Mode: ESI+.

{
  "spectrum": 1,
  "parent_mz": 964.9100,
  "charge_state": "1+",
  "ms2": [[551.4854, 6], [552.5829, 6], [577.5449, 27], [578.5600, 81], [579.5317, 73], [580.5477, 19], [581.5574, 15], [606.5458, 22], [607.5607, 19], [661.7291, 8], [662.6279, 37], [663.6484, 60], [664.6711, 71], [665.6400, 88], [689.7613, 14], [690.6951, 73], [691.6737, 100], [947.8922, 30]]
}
Ion formula probably C61H120NO6+. The selected precursor is its M+2 isotope peak. Estimated probability 0.56. tR 4449 s.

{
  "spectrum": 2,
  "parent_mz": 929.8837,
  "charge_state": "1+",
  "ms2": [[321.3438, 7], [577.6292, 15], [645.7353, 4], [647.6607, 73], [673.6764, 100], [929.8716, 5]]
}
Ion formula probably C61H117O5+. A better scan would help confirm this. tR 4456 s.

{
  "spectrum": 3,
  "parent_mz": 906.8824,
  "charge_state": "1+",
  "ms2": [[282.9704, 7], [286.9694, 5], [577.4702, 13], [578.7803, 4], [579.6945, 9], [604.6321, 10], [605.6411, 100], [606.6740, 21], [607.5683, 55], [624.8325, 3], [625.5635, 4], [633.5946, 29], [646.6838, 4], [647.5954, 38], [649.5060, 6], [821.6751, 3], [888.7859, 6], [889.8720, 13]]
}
Ion formula probably C58H116NO5+. A better scan would help confirm this. tR 4463 s.

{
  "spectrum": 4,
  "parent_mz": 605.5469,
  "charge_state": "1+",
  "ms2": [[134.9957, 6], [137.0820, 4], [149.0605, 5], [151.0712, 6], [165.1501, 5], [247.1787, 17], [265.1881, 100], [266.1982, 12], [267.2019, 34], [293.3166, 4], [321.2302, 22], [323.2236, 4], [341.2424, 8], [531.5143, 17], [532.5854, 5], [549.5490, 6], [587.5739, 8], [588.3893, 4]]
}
Ion formula C39H73O4+; adduct and structure open. A better scan would help confirm this. tR 4467 s.

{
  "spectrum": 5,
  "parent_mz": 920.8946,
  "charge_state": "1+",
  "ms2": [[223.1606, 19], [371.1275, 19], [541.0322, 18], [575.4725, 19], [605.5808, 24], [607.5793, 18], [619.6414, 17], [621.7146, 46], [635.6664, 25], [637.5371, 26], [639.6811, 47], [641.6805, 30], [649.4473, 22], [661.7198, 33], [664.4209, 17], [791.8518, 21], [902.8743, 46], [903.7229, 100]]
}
Ion formula probably C59H118NO5+. tR 4478 s.

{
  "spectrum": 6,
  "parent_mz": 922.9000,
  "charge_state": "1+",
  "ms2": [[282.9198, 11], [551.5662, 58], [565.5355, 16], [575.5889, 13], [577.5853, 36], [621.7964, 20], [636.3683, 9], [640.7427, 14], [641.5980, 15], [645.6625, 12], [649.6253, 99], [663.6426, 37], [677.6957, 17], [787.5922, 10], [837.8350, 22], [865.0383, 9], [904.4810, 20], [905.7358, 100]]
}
Ion formula probably C59H118NO5+. The selected precursor is its M+2 isotope peak. tR 4482 s.

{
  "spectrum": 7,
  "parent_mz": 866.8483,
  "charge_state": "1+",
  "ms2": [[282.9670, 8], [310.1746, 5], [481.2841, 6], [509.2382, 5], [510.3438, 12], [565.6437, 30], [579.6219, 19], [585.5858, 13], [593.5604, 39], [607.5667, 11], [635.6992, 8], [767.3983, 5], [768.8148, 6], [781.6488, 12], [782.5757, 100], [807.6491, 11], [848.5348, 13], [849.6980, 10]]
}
Ion formula probably C55H112NO5+. A better scan would help confirm this. Some main peaks are unassigned, so the spectrum may be mixed. tR 4483 s.

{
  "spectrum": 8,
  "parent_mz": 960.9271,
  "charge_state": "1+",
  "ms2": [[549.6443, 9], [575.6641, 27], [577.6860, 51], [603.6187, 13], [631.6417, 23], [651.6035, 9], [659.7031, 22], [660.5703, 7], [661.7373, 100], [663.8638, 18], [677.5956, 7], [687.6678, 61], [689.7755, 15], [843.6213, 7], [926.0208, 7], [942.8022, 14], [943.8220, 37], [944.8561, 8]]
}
Ion formula probably C62H122NO5+. A better scan would help confirm this. tR 4492 s.

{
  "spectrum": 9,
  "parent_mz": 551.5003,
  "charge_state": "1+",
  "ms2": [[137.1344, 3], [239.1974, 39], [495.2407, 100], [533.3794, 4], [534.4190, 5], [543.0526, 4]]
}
Ion formula C35H67O4+; adduct and structure open. A better scan would help confirm this. tR 4494 s.

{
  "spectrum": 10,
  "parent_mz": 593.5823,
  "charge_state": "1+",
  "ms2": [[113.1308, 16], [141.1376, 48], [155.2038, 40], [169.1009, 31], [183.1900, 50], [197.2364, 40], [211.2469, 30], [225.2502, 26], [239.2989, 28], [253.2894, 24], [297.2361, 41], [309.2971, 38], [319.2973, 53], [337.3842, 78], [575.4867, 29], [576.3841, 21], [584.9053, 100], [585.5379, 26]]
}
Ion formula probably C39H77O3+. A better scan would help confirm this. Some main peaks are unassigned, so the spectrum may be mixed. tR 4498 s.

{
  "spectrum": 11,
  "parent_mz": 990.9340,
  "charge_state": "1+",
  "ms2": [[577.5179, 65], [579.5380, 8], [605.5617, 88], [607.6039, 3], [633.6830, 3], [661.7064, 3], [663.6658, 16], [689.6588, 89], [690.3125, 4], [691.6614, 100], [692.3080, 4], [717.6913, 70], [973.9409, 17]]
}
Ion formula C63H124NO6+; adduct and structure open. A better scan would help confirm this. tR 4506 s.

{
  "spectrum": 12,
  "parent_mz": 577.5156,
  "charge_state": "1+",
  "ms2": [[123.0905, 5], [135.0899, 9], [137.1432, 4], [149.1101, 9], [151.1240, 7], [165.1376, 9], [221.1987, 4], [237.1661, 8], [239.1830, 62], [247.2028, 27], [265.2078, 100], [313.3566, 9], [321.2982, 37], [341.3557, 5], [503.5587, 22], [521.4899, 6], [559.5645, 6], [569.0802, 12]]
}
Ion formula C37H69O4+; adduct and structure open. A better scan would help confirm this. tR 4508 s.

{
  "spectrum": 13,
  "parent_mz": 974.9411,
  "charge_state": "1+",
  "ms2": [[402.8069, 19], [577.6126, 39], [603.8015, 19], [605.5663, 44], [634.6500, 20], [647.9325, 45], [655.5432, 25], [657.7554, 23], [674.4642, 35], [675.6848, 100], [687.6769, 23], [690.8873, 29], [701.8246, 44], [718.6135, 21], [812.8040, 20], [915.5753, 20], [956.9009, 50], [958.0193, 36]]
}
Ion formula probably C63H124NO5+. A better scan would help confirm this. tR 4516 s.

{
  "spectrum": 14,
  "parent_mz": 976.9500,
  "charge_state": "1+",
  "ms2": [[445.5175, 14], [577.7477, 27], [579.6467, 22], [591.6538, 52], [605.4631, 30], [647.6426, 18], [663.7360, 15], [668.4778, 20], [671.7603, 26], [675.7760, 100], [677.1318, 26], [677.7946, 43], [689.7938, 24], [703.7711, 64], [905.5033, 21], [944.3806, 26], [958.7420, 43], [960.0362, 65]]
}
Ion formula probably C63H124NO5+. The selected precursor is its M+2 isotope peak. tR 4521 s.

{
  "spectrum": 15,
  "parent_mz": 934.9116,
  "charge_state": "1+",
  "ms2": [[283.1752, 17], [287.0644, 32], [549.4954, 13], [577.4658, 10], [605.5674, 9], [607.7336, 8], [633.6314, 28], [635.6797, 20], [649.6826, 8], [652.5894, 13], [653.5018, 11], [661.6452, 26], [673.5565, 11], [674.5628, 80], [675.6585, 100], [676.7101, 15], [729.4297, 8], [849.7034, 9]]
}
Ion formula probably C60H120NO5+. tR 4522 s.

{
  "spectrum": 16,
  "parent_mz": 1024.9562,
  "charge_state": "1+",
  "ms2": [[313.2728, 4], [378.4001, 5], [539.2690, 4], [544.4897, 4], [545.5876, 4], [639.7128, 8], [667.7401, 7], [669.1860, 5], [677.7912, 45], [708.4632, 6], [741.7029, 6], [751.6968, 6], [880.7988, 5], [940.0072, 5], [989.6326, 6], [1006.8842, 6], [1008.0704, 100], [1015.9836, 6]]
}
Ion formula probably C67H126NO5+. A better scan would help confirm this. Some main peaks are unassigned, so the spectrum may be mixed. tR 4530 s.

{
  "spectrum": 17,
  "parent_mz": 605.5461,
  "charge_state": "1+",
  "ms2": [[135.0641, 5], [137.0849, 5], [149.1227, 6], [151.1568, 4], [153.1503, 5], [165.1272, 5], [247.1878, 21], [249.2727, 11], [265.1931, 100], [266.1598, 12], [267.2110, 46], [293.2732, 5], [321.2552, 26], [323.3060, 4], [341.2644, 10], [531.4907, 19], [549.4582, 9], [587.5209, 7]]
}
Ion C39H73O4+, likely [M+H-H2O]+ of C39H74O5; structure open. A better scan would help confirm this. Estimated probability 0.87. tR 4537 s.
Assigned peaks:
m/z 135.0641 C5H11O4+
m/z 165.1272 C11H17O+
m/z 265.1931 C20H25+
m/z 321.2552 C24H33+

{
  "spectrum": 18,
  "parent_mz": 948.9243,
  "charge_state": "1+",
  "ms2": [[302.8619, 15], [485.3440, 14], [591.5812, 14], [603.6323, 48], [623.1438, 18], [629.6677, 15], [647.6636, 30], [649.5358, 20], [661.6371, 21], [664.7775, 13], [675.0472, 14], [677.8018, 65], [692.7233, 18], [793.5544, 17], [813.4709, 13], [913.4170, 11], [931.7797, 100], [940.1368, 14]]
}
Ion formula probably C61H122NO5+. A better scan would help confirm this. tR 4539 s.

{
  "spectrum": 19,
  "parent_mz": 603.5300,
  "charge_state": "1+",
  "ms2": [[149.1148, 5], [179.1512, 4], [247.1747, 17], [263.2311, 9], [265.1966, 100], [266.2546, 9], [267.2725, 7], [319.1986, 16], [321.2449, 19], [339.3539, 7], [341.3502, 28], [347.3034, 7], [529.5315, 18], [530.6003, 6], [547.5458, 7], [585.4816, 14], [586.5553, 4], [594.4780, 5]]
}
Ion formula probably C39H71O4+. tR 4542 s.

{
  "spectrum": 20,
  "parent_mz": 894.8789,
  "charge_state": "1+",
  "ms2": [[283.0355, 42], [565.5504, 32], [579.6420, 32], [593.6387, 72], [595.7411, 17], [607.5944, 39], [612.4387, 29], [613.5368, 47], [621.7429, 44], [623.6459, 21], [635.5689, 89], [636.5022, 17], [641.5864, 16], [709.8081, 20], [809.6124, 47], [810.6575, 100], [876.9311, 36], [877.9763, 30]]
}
Ion formula probably C57H116NO5+. A better scan would help confirm this. Some main peaks are unassigned, so the spectrum may be mixed. tR 4544 s.

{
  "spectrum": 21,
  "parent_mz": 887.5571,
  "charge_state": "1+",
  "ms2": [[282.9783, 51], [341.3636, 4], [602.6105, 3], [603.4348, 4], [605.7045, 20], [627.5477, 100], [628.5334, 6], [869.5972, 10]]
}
A weak lead: PI 38:4, C47H83O13P, [M+H]+. Estimated probability 0.61. tR 4545 s.
Assigned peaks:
m/z 603.4348 C33H64O7P+
m/z 627.5477 C45H71O+

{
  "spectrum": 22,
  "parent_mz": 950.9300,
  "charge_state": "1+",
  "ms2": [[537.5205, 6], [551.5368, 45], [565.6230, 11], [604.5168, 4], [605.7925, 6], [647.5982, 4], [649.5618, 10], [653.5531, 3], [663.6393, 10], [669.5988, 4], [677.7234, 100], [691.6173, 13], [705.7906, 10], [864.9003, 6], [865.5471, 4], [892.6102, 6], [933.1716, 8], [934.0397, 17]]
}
Ion formula probably C61H122NO5+. The selected precursor is its M+2 isotope peak. tR 4549 s.

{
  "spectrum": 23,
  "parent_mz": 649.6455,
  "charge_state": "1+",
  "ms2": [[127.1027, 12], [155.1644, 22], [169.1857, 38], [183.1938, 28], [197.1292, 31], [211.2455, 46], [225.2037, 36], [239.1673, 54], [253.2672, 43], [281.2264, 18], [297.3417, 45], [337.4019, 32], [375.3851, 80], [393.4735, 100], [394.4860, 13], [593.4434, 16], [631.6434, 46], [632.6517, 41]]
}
Ion formula probably C43H85O3+. A better scan would help confirm this. Some main peaks are unassigned, so the spectrum may be mixed. tR 4551 s.

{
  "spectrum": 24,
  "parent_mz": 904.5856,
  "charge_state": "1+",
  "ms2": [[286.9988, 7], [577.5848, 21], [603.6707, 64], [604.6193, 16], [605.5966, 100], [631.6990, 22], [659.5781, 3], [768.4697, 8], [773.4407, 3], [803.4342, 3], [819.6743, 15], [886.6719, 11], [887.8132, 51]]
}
A weak lead: PI 38:4, C47H83O13P, [M+NH4]+. tR 4554 s.

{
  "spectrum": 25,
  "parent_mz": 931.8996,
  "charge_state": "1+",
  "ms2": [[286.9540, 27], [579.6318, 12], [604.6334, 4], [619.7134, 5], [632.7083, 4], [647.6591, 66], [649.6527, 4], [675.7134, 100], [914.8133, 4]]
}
Ion formula probably C61H119O5+. A better scan would help confirm this. Some main peaks are unassigned, so the spectrum may be mixed. tR 4564 s.

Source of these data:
Organism or sample type: Homo sapiens
Instrument: LTQ Orbitrap Velos
Preparation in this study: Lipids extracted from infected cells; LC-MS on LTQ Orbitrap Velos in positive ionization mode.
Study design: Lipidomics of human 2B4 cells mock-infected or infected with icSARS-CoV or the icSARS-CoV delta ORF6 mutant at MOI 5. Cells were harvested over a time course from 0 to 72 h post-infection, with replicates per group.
Sample metadata: method: lipidomics, positive ionization, LTQ Orbitrap Velos; treatment: mock infection; time: 48 h post-infection; material: cells; dose: MOI 5; strain: 2B4
Data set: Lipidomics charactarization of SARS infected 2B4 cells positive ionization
Tags: proteomics
Accession: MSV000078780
